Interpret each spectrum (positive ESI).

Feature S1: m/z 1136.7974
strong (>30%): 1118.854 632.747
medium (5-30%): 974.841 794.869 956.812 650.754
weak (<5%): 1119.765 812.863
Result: Ion formula probably C60H114NO18+. A better scan would help confirm this. Some main peaks are unassigned, so the spectrum may be mixed. RT 55.6 min.

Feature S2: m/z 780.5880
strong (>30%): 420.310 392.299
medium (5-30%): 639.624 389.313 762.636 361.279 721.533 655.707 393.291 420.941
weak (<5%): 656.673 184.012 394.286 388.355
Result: Ion formula probably C45H83NO7P+. A better scan would help confirm this. RT 54.7 min.

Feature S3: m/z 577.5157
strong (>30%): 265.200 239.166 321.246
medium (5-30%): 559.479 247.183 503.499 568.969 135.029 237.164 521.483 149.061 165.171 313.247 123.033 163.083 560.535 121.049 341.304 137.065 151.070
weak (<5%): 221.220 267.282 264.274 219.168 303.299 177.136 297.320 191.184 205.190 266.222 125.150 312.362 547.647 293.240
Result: Ion formula probably C37H69O4+. A better scan would help confirm this. RT 55.8 min.

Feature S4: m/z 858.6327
strong (>30%): 474.367 [C26H53NO4P+]
medium (5-30%): 385.271 840.709 717.642
weak (<5%): 475.012
Result: Composition C51H89NO7P+; not identified further. Likely class: Glycerophospholipids. A better scan would help confirm this. (p = 0.94). RT 55.6 min.

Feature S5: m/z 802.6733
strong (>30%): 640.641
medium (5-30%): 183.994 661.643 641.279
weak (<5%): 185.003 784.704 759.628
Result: Ion formula probably C46H92NO9+. A better scan would help confirm this. RT 55.2 min.

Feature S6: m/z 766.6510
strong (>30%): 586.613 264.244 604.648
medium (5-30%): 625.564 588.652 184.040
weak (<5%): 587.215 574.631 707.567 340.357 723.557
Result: Composition C46H88NO7+; not identified further. A better scan would help confirm this. RT 55.0 min.

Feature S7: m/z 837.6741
strong (>30%): 654.612 [C42H81NNaO2+] 184.073 778.604 [C44H86NNaO6P+ (C3H9N lost)]
medium (5-30%): 146.981 [C2H5NaO4P+] 632.631
weak (<5%): 185.076 653.598
Result: Likely the lipid SM 42:1;O2 (C47H95N2O6P, [M+Na]+). (p = 0.81). RT 54.8 min.

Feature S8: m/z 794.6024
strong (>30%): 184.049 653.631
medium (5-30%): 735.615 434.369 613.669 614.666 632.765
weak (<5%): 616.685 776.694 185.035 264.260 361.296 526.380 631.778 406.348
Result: Ion formula probably C46H85NO7P+. A better scan would help confirm this. (p = 0.75). RT 55.8 min.

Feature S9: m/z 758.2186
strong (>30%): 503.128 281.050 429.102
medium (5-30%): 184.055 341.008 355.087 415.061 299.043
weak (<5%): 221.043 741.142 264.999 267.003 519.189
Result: Likely siloxane background ion. (p = 0.95). RT 55.4 min.

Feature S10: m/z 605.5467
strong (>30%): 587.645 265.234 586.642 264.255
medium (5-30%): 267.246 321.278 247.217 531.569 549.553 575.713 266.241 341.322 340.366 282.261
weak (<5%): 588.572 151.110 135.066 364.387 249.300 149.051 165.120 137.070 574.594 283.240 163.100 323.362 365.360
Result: Composition C39H73O4+; not identified further. A better scan would help confirm this. Some main peaks are unassigned, so the spectrum may be mixed. RT 54.8 min.

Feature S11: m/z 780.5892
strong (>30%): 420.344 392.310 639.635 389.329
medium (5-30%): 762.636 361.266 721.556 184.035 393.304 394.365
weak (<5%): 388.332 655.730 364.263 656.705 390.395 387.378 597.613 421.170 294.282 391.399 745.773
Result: Composition C45H83NO7P+; not identified further. A better scan would help confirm this. RT 55.8 min.

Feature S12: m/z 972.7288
strong (>30%): 630.656 648.654 [C47H84+•] 810.728
medium (5-30%): 632.684 618.673 264.223
weak (<5%): 792.704 [C49H94NO6+] 384.369 631.384 649.330
Result: Ion formula probably C54H102NO13+. Likely class: Sphingolipids. A better scan would help confirm this. (p = 0.84). RT 55.6 min.

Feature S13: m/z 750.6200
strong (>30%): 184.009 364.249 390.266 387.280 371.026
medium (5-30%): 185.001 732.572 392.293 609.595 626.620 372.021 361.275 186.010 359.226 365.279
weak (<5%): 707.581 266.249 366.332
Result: Ion formula probably C45H84NO7+. A better scan would help confirm this. RT 55.0 min.

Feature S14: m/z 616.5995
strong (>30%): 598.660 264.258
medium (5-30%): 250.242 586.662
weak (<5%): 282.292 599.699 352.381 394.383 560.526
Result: Composition C41H78NO2+; not identified further. A better scan would help confirm this. Some main peaks are unassigned, so the spectrum may be mixed. RT 56.0 min.

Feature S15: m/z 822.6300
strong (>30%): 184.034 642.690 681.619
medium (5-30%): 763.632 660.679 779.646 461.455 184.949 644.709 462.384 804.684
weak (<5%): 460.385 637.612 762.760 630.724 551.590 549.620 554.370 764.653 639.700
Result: Ion formula probably C48H89NO7P+. A better scan would help confirm this. RT 55.1 min.

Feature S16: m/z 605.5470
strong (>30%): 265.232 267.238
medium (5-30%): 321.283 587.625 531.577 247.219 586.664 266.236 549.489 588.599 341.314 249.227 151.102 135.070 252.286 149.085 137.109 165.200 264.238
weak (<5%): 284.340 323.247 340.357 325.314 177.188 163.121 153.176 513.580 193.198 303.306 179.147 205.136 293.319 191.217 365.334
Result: Composition C39H73O4+; not identified further. A better scan would help confirm this. RT 55.8 min.

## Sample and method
Source: Homo sapiens
MS platform: LTQ Orbitrap Velos
Preparation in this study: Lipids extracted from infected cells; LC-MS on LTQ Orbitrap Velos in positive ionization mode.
Treatment: icSARS-CoV infection
Time: 72 h post-infection
Dose: MOI 5
Method: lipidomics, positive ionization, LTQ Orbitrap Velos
Material: cells
Strain: 2B4
Study: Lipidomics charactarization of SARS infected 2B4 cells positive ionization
